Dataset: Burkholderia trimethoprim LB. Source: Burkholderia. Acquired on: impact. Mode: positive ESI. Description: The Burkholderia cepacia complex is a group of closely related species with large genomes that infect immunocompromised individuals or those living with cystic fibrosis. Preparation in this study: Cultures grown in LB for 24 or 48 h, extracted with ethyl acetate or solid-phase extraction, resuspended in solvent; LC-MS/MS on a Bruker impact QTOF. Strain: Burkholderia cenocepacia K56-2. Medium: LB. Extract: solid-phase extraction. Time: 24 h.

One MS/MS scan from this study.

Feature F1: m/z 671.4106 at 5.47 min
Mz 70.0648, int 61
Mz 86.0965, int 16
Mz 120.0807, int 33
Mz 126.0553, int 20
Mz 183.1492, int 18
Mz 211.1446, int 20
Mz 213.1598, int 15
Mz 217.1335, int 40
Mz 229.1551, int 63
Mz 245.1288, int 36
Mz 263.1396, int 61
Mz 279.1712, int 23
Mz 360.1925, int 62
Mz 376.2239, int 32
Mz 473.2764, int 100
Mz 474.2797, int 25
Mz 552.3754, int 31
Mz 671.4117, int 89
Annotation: Tentatively CC(C)CC(NC(=O)C(Cc1ccccc1)NC(=O)C1CCCN1C(=O)C1CCCN1C(=O)C(NC(=O)C(N)C(C)C)C(C)C)C(=O)O or a related isomer (C35H54N6O7, [M+H]+). Class: Polypeptides.
Structure candidates for C35H54N6O7 [M+H]+, most likely first: 0.42 CC(C)CC(NC(=O)C(Cc1ccccc1)NC(=O)C1CCCN1C(=O)C1CCCN1C(=O)C(NC(=O)C(N)C(C)C)C(C)C)C(=O)O; 0.03 CCC(C)C(NC(=O)C(Cc1ccccc1)NC(=O)C1CCCN1C(=O)C1CCCN1C(=O)C(NC(=O)C(N)C(C)C)C(C)C)C(=O)O (in silico); 0.55 not listed
